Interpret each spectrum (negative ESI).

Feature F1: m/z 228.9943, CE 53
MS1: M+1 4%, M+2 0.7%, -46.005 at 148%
68.996 / 100 [CF3-], 112.987 / 28, 182.990 / 7 [C3HF6O2- (CH2O2 lost)]
Result: Tentative composition C4H3F6O4-. Estimated probability 0.84. Elutes at 6.6 min.

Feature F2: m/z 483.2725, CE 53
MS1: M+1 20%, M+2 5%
78.959 / 100 [O3P-], 91.988 / 18, 91.995 / 11, 118.038 / 5, 152.997 / 9, 255.234 / 9 [C16H31O2-], 256.236 / 33, 391.724 / 7
Result: A weak lead: LPG 16:0, C22H45O9P, [M-H]-. Estimated probability 0.60. Elutes at 6.6 min.

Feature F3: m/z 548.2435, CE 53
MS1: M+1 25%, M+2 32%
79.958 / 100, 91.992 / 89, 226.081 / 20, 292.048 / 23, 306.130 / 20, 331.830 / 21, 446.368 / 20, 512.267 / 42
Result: Tentative composition C26H43ClNO7S-. Another ion of the same compound would help confirm this. Elutes at 6.6 min.

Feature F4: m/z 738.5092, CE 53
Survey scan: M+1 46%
78.960 / 100 [O3P-], 91.991 / 27, 91.996 / 6, 279.234 / 19 [C18H31O2-], 281.247 / 9, 299.293 / 8, 350.114 / 7, 415.215 / 7, 430.694 / 8, 465.975 / 7, 473.138 / 7
Result: Tentative composition C41H73NO8P-. A better scan would help confirm this. Estimated probability 0.81. Elutes at 6.7 min.

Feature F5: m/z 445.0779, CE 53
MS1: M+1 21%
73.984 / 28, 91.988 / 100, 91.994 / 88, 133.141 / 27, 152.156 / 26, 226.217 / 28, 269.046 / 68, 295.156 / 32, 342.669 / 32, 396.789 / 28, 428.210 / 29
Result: Tentative composition C21H17O11-. Much of the strong signal is not assigned to this ion. Elutes at 6.7 min.

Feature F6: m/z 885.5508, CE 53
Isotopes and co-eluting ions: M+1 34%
78.959 / 100 [O3P-], 85.940 / 4, 89.885 / 4, 91.990 / 8, 177.875 / 4, 450.930 / 4, 553.237 / 5, 672.680 / 4, 885.551 / 21 [C47H82O13P- (precursor)]
Result: Probably PI 38:4, C47H83O13P, as [M-H]-. A better scan would help confirm this. Estimated probability 0.76. Elutes at 6.7 min.

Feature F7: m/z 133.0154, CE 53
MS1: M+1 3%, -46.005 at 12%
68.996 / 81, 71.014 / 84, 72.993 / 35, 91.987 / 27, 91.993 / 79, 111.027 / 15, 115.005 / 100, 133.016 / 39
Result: Tentative composition C5HN4O-. A better scan would help confirm this. Much of the strong signal is not assigned to this ion. Elutes at 6.7 min.

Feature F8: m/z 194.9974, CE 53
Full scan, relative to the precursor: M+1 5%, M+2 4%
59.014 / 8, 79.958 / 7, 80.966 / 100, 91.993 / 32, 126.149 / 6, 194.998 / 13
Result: Likely inorganic or metal-containing ion. Estimated probability 0.80. Elutes at 6.7 min.

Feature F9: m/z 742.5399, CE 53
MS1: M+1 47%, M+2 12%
62.964 / 7, 78.959 / 100 [O3P-], 91.990 / 7, 113.899 / 8, 194.047 / 8 [C9H8NO4-], 265.791 / 7, 275.308 / 7, 279.232 / 12, 280.235 / 8, 313.068 / 8, 358.234 / 7, 574.685 / 8
Result: Tentative composition C41H77NO8P-. A better scan would help confirm this. Estimated probability 0.81. Elutes at 6.7 min.

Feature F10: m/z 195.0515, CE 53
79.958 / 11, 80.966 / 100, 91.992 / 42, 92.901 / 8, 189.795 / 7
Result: Tentative composition C6H11O7-. A better scan would help confirm this. Much of the strong signal is not assigned to this ion. The spectrum may be mixed. Elutes at 6.7 min.

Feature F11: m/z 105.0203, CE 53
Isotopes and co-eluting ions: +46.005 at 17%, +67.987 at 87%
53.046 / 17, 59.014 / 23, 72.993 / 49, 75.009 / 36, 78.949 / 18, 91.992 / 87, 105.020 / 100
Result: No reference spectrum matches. No confident formula. Mass differences fit CH2O to 75.009, CH4O to 72.993, CH2O2 to 59.014. Fragments with one fitting formula: 75.009 C2H3O3-, 72.993 C2HO3-, 59.014 C2H3O2-. Elutes at 6.8 min.

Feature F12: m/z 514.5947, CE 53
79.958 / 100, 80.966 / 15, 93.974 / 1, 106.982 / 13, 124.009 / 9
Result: Likely inorganic or metal-containing ion. Estimated probability 0.80. The spectrum may be mixed. Elutes at 6.9 min.

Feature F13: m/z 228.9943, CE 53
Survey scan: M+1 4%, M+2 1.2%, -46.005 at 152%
68.996 / 100 [CF3-], 112.987 / 28, 182.990 / 7 [C3HF6O2- (CH2O2 lost)]
Result: Tentative composition C4H3F6O4-. Estimated probability 0.84. Elutes at 7.0 min.

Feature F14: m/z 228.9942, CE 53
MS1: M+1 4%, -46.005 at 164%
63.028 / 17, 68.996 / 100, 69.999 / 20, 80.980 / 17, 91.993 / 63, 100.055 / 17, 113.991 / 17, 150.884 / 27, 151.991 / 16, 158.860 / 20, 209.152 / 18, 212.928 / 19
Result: The ion is C4H3F6O4-. A better scan would help confirm this. Elutes at 7.0 min.

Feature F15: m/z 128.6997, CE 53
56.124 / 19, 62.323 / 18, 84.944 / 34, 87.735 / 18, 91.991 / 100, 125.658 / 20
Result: Likely inorganic or metal-containing ion. A better scan would help confirm this. Estimated probability 0.78. The spectrum may be mixed. Elutes at 7.1 min.

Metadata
Species: Mus musculus
Instrument: Thermo Q Exactive Orbitrap
Preparation in this study: Duodenal content extracted with acetone/acetonitrile/methanol with amino acid internal standards; HILIC (ZIC-HILIC) LC-MS/MS on Q Exactive Orbitrap, polarity switching, data-dependent MS2; QC-based normalization.
Material: duodenum intestinal content
Treatment: vehicle (saline)
Time: 4 h after injection
Run details: chromatography: HILIC; Merck SeQuant ZIC-HILIC (150 x 2.1 mm, 5 µm); treatment group: Vehicle
Study: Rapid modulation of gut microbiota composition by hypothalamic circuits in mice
